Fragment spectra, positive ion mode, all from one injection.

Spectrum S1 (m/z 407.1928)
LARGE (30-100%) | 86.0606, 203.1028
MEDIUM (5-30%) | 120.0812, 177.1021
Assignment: Ion formula probably C19H27N4O6+. Estimated probability 0.51. Elutes at 2.6 min.
Candidates for C19H26N4O6 [M+H]+, with the chance of each: NCC(=O)NC(Cc1ccccc1)C(=O)N1CCCC1C(=O)NC(CO)C(=O)O (in silico) (7%); NCC(=O)NC(Cc1ccccc1)C(=O)NC(CO)C(=O)N1CCCC1C(=O)O (4%); none of these (89%)
Peaks: 86.0606 C4H8NO+; 120.0812 C8H10N+; 177.1021 C10H13N2O+; 203.1028 C8H15N2O4+

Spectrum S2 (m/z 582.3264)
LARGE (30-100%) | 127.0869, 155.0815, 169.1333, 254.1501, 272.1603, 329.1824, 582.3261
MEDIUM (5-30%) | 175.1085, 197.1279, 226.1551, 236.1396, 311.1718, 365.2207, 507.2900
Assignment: Fragments with one fitting formula: 155.0815 C7H11N2O2+, 127.0869 C6H11N2O+. No formula scored well. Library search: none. Elutes at 2.7 min.

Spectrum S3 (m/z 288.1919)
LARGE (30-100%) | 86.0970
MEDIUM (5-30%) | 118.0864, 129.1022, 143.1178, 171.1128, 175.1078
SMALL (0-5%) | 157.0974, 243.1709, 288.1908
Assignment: Tentatively Ile-Gly-Val, CCC(C)C(N)C(=O)NCC(=O)NC(C(=O)O)C(C)C or a related isomer (C13H25N3O4, [M+H]+). Likely class: Polypeptides. Estimated probability 0.57. Elutes at 2.2 min.
Candidates for C13H25N3O4 [M+H]+, with the chance of each: Ile-Gly-Val, CCC(C)C(N)C(=O)NCC(=O)NC(C(=O)O)C(C)C (57%); Leu-Gly-Val, CC(C)CC(N)C(=O)NCC(=O)NC(C(=O)O)C(C)C (6%); none of these (37%)
Peaks: 86.0970 C5H12N+; 118.0864 C5H12NO2+; 129.1022 C6H13N2O+; 143.1178 C7H15N2O+; 171.1128 C8H15N2O2+; 175.1078 C7H15N2O3+; 288.1908 C13H26N3O4+ (precursor)

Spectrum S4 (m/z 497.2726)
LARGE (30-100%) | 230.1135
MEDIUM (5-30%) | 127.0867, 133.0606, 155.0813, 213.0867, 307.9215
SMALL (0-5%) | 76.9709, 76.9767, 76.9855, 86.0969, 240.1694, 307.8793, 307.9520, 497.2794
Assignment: Tentatively CCC(C)C(NC(=O)C1CCCN1C(=O)CN)C(=O)N1CCCC1C(=O)NC(CC(N)=O)C(=O)O or a related isomer (C22H36N6O7, [M+H]+). Estimated probability 0.52. Elutes at 2.0 min.
Candidates for C22H36N6O7 [M+H]+, with the chance of each: CCC(C)C(NC(=O)C1CCCN1C(=O)CN)C(=O)N1CCCC1C(=O)NC(CC(N)=O)C(=O)O (30%); CC(C)CC(NC(=O)C1CCCN1C(=O)CN)C(=O)N1CCCC1C(=O)NC(CC(N)=O)C(=O)O (in silico) (10%); none of these (60%)
Peaks: 127.0867 C6H11N2O+; 133.0606 C4H9N2O3+; 155.0813 C7H11N2O2+; 213.0867 C9H13N2O4+; 230.1135 C9H16N3O4+

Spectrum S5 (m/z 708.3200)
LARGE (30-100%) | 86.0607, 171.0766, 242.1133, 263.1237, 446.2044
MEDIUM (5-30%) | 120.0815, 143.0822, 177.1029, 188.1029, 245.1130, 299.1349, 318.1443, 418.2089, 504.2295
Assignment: Fragments with one fitting formula: 171.0766 C7H11N2O3+, 143.0822 C6H11N2O2+, 120.0815 C8H10N+. No formula scored well. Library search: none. Elutes at 2.6 min.

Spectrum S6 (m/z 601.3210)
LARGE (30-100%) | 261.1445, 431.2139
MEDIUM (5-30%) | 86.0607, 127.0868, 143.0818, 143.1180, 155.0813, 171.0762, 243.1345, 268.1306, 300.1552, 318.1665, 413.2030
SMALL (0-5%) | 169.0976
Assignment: Fragments with one fitting formula: 143.1180 C7H15N2O+, 143.0818 C6H11N2O2+, 127.0868 C6H11N2O+, 86.0607 C4H8NO+. No formula scored well. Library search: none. Elutes at 2.5 min.

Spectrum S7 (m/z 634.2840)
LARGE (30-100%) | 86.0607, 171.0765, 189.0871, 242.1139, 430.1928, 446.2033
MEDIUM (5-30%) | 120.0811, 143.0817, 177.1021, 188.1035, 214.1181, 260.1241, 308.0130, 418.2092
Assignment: Likely formula C28H39N7O10 ([M+H]+, ion C28H40N7O10+). A better scan would help confirm this. Estimated probability 0.89. Elutes at 2.6 min.
Peaks: 86.0607 C4H8NO+; 120.0811 C8H10N+; 143.0817 C6H11N2O2+; 171.0765 C7H11N2O3+; 177.1021 C10H13N2O+; 188.1035 C7H14N3O3+; 189.0871 C7H13N2O4+; 242.1139 C10H16N3O4+; 260.1241 C10H18N3O5+

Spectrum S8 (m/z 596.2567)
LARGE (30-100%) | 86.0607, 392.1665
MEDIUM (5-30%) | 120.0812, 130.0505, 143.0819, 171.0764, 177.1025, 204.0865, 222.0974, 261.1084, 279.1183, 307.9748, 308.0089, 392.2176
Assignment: Fragments with one fitting formula: 171.0764 C7H11N2O3+, 143.0819 C6H11N2O2+, 130.0505 C5H8NO3+, 120.0812 C8H10N+, 86.0607 C4H8NO+. No formula scored well. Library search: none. Elutes at 2.5 min.

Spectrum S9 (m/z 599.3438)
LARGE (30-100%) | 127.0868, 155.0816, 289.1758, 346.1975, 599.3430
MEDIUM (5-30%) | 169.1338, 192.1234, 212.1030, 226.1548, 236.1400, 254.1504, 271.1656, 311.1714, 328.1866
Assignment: Fragments with one fitting formula: 169.1338 C9H17N2O+, 155.0816 C7H11N2O2+, 127.0868 C6H11N2O+. Formula candidates: C32H47N4O7+ (94% of fragment height). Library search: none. Elutes at 2.9 min.

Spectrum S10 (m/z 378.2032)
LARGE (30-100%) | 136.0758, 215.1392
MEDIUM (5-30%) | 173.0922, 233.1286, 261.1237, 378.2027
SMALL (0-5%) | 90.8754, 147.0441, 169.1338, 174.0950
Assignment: [M+H]+ of C19H27N3O5; probably Tyr-Pro-Val, CC(C)C(NC(=O)C1CCCN1C(=O)C(N)Cc1ccc(O)cc1)C(=O)O or a near isomer. Likely class: Carboxylic acids and derivatives. Estimated probability 0.72. Elutes at 2.6 min.
Candidates for C19H27N3O5 [M+H]+, with the chance of each: Tyr-Pro-Val, CC(C)C(NC(=O)C1CCCN1C(=O)C(N)Cc1ccc(O)cc1)C(=O)O (72%); none of these (28%)
Peaks: 136.0758 C8H10NO+; 173.0922 C7H13N2O3+; 215.1392 C10H19N2O3+; 233.1286 C13H17N2O2+; 261.1237 C14H17N2O3+; 378.2027 C19H28N3O5+ (precursor)

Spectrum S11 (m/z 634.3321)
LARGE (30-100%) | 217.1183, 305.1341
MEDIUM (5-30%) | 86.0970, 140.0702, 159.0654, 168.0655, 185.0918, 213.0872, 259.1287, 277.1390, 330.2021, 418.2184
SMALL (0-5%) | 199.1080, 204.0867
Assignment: Fragments with one fitting formula: 168.0655 C8H10NO3+, 159.0654 C7H11O4+, 86.0970 C5H12N+. No formula scored well. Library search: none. Elutes at 2.7 min.

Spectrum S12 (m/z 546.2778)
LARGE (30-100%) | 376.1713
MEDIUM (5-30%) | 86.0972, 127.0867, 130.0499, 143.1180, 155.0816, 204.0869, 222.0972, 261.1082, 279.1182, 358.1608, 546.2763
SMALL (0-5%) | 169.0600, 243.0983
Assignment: Fragments with one fitting formula: 155.0816 C7H11N2O2+, 143.1180 C7H15N2O+, 130.0499 C5H8NO3+, 127.0867 C6H11N2O+. No formula scored well. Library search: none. Elutes at 2.5 min.

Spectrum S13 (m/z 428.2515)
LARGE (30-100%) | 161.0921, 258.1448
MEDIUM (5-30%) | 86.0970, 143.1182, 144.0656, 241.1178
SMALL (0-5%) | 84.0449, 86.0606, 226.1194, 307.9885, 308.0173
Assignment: Fragments with one fitting formula: 161.0921 C6H13N2O3+, 144.0656 C6H10NO3+, 143.1182 C7H15N2O+, 86.0970 C5H12N+. No formula scored well. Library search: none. Elutes at 2.8 min.

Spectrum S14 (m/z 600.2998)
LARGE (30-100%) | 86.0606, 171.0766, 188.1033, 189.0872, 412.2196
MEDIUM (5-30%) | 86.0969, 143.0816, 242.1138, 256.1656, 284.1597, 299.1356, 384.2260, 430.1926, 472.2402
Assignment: Likely formula C25H41N7O10 ([M+H]+, ion C25H42N7O10+). Estimated probability 0.75. Elutes at 1.6 min.
Peaks: 86.0606 C4H8NO+; 86.0969 C5H12N+; 143.0816 C6H11N2O2+; 171.0766 C7H11N2O3+; 188.1033 C7H14N3O3+; 189.0872 C7H13N2O4+; 242.1138 C10H16N3O4+; 256.1656 C12H22N3O3+; 284.1597 C11H20N6O3+•; 299.1356 C12H19N4O5+; 472.2402 C20H34N5O8+

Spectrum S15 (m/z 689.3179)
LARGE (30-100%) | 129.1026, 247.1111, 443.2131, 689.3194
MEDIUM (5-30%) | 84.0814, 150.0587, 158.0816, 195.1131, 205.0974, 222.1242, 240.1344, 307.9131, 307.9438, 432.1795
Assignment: Fragments with one fitting formula: 158.0816 C7H12NO3+, 129.1026 C6H13N2O+, 84.0814 C5H10N+. No formula scored well. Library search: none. Elutes at 2.0 min.

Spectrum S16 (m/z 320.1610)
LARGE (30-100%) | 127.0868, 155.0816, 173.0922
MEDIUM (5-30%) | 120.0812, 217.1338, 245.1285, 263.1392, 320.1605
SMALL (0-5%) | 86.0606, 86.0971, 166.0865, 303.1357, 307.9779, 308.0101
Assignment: Tentatively Gly-Pro-Phe, NCC(=O)N1CCCC1C(=O)NC(Cc1ccccc1)C(=O)O or a related isomer (C16H21N3O4, [M+H]+). Estimated probability 0.51. Elutes at 2.6 min.
Candidates for C16H21N3O4 [M+H]+, with the chance of each: Gly-Pro-Phe, NCC(=O)N1CCCC1C(=O)NC(Cc1ccccc1)C(=O)O (39%); none of these (61%)
Peaks: 86.0606 C4H8NO+; 86.0971 C5H12N+; 120.0812 C8H10N+; 127.0868 C6H11N2O+; 155.0816 C7H11N2O2+; 166.0865 C9H12NO2+; 173.0922 C7H13N2O3+; 217.1338 C13H17N2O+; 245.1285 C14H17N2O2+ (C2H5NO2 lost); 263.1392 C14H19N2O3+ (C2H3NO lost); 320.1605 C16H22N3O4+ (precursor)

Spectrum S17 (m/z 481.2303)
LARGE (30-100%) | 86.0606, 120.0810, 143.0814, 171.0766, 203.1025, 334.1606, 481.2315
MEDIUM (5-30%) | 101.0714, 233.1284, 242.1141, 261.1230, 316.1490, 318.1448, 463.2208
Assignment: Precursor loses H2O to 463.2208. Fragments with one fitting formula: 171.0766 C7H11N2O3+, 143.0814 C6H11N2O2+, 120.0810 C8H10N+, 101.0714 C4H9N2O+, 86.0606 C4H8NO+. No formula scored well. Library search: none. Elutes at 1.8 min.

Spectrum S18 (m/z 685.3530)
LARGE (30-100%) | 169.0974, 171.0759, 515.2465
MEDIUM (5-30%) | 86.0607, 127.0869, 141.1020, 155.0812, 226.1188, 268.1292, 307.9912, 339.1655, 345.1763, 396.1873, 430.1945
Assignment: Fragments with one fitting formula: 169.0974 C8H13N2O2+, 127.0869 C6H11N2O+, 86.0607 C4H8NO+. No formula scored well. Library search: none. Elutes at 2.7 min.

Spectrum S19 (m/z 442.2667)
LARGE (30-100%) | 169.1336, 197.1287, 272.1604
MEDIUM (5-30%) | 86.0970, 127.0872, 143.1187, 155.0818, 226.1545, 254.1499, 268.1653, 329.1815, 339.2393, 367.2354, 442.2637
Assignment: Tentatively CCC(C)C(N)C(=O)N1CCCC1C(=O)NCC(=O)NC(C(=O)NCC(=O)O)C(C)C or a related isomer (C20H35N5O6, [M+H]+). Likely class: Polypeptides. Estimated probability 0.51. Elutes at 2.8 min.
Peaks: 86.0970 C5H12N+; 127.0872 C6H11N2O+; 143.1187 C7H15N2O+; 155.0818 C7H11N2O2+; 169.1336 C9H17N2O+; 197.1287 C10H17N2O2+; 254.1499 C12H20N3O3+; 268.1653 C13H22N3O3+; 272.1604 C12H22N3O4+; 339.2393 C17H31N4O3+; 367.2354 C18H31N4O4+ (C2H5NO2 lost); 442.2637 C20H36N5O6+ (precursor)

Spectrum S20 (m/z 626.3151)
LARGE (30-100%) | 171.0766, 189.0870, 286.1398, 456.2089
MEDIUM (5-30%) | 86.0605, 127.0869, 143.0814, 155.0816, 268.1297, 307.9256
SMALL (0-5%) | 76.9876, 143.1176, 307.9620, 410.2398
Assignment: Likely formula C27H43N7O10 ([M+H]+, ion C27H44N7O10+). Estimated probability 0.85. Elutes at 2.2 min.
Peaks: 86.0605 C4H8NO+; 127.0869 C6H11N2O+; 143.0814 C6H11N2O2+; 143.1176 C7H15N2O+; 155.0816 C7H11N2O2+; 171.0766 C7H11N2O3+; 189.0870 C7H13N2O4+; 268.1297 C12H18N3O4+; 286.1398 C12H20N3O5+; 456.2089 C19H30N5O8+

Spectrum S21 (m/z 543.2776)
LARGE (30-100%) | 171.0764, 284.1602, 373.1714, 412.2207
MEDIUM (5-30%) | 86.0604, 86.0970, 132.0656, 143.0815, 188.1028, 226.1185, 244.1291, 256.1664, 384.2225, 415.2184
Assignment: Likely formula C23H38N6O9 ([M+H]+, ion C23H39N6O9+). Estimated probability 0.90. Elutes at 2.1 min.
Peaks: 86.0604 C4H8NO+; 86.0970 C5H12N+; 132.0656 C5H10NO3+; 143.0815 C6H11N2O2+; 171.0764 C7H11N2O3+; 188.1028 C7H14N3O3+; 226.1185 C10H16N3O3+; 244.1291 C10H18N3O4+; 256.1664 C12H22N3O3+; 284.1602 C13H22N3O4+; 412.2207 C18H30N5O6+

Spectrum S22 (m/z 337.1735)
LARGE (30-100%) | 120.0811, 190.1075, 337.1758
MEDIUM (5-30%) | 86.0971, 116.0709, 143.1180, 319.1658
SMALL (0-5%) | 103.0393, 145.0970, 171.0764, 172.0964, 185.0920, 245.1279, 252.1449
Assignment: Ion formula probably C15H26N2NaO5+. This ion alone may not settle the call. Estimated probability 0.67. Elutes at 2.7 min.
Peaks: 86.0971 C5H12N+; 116.0709 C5H10NO2+; 120.0811 C8H10N+; 143.1180 C7H15N2O+; 171.0764 C7H11N2O3+; 190.1075 C8H16NO4+; 337.1758 C15H26N2NaO5+ (precursor)

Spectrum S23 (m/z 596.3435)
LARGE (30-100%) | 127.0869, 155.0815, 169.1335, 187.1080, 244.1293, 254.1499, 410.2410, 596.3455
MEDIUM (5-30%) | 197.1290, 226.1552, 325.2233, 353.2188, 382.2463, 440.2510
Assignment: Fragments with one fitting formula: 169.1335 C9H17N2O+, 155.0815 C7H11N2O2+, 127.0869 C6H11N2O+. No formula scored well. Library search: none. Elutes at 2.8 min.

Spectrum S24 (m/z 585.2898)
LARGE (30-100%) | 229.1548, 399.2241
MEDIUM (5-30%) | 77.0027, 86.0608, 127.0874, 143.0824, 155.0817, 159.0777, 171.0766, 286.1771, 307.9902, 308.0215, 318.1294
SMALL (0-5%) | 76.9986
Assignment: Likely formula C25H40N6O10 ([M+H]+, ion C25H41N6O10+). Estimated probability 0.73. Elutes at 2.7 min.
Peaks: 86.0608 C4H8NO+; 127.0874 C6H11N2O+; 143.0824 C6H11N2O2+; 155.0817 C7H11N2O2+; 159.0777 C6H11N2O3+; 171.0766 C7H11N2O3+; 229.1548 C11H21N2O3+; 286.1771 C13H24N3O4+

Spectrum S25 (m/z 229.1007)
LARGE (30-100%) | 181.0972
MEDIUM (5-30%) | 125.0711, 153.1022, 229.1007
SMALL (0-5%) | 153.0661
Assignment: Tentatively cyclo(methionylpropyl), CSCCC1NC(=O)C2CCCN2C1=O or a related isomer (C10H16N2O2S, [M+H]+). Estimated probability 0.59. Elutes at 2.9 min.
Candidates for C10H16N2O2S [M+H]+, with the chance of each: cyclo(methionylpropyl), CSCCC1NC(=O)C2CCCN2C1=O (59%); none of these (41%)
Peaks: 125.0711 C6H9N2O+; 153.1022 C8H13N2O+ (C2H4OS lost); 181.0972 C9H13N2O2+ (CH4S lost); 229.1007 C10H17N2O2S+ (precursor)

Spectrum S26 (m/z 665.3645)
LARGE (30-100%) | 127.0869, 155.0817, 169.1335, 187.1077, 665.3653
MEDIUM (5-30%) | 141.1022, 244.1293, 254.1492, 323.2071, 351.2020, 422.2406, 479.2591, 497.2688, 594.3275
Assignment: Likely formula C30H48N8O9 ([M+H]+, ion C30H49N8O9+). Likely class: Polypeptides. Estimated probability 0.89. Elutes at 2.6 min.
Candidates for C30H48N8O9 [M+H]+, with the chance of each: CC(N)C(=O)N1CCCC1C(=O)NCC(=O)N1CCCC1C(=O)NC(C(=O)NCC(=O)N1CCCC1C(=O)NC(C)C(=O)O)C(C)C (in silico) (22%); none of these (78%)
Peaks: 127.0869 C6H11N2O+; 141.1022 C7H13N2O+; 155.0817 C7H11N2O2+; 169.1335 C9H17N2O+; 187.1077 C8H15N2O3+; 244.1293 C10H18N3O4+; 254.1492 C10H18N6O2+•; 323.2071 C15H31O7+; 351.2020 C16H31O8+; 479.2591 C17H35N8O8+; 497.2688 C17H37N8O9+; 665.3653 C30H49N8O9+ (precursor)

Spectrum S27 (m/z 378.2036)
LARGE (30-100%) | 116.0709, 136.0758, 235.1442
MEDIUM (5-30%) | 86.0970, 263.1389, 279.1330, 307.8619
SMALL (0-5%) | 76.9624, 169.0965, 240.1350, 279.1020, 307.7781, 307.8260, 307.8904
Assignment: Tentatively Tyr-Val-Pro, CC(C)C(NC(=O)C(N)Cc1ccc(O)cc1)C(=O)N1CCCC1C(=O)O or a related isomer (C19H27N3O5, [M+H]+). Estimated probability 0.52. Elutes at 1.7 min.
Candidates for C19H27N3O5 [M+H]+, with the chance of each: Val-Tyr-Pro, CC(C)C(N)C(=O)NC(Cc1ccc(O)cc1)C(=O)N1CCCC1C(=O)O (27%); Tyr-Val-Pro, CC(C)C(NC(=O)C(N)Cc1ccc(O)cc1)C(=O)N1CCCC1C(=O)O (20%); none of these (53%)
Peaks: 86.0970 C5H12N+; 116.0709 C5H10NO2+; 136.0758 C8H10NO+; 235.1442 C13H19N2O2+; 240.1350 C11H18N3O3+; 263.1389 C14H19N2O3+

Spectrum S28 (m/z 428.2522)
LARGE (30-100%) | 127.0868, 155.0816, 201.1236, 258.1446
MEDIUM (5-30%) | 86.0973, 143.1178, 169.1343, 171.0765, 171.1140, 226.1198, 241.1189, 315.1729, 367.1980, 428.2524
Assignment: Fragments with one fitting formula: 171.0765 C7H11N2O3+, 169.1343 C9H17N2O+, 155.0816 C7H11N2O2+, 143.1178 C7H15N2O+, 127.0868 C6H11N2O+. No formula scored well. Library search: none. Elutes at 1.6 min.

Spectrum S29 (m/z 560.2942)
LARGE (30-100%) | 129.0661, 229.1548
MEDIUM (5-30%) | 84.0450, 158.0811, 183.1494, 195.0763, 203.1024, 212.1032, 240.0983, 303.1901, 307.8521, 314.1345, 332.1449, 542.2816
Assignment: Fragments with one fitting formula: 158.0811 C7H12NO3+, 129.0661 C5H9N2O2+, 84.0450 C4H6NO+. No formula scored well. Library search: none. Elutes at 1.6 min.

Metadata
Source: Pseudomonas sp.
Mass spectrometer: Q-Exactive
Strain: SBMP6
Project: Non-targted MS/MS Natural Product Screening of Pseudomonas strains
Accession: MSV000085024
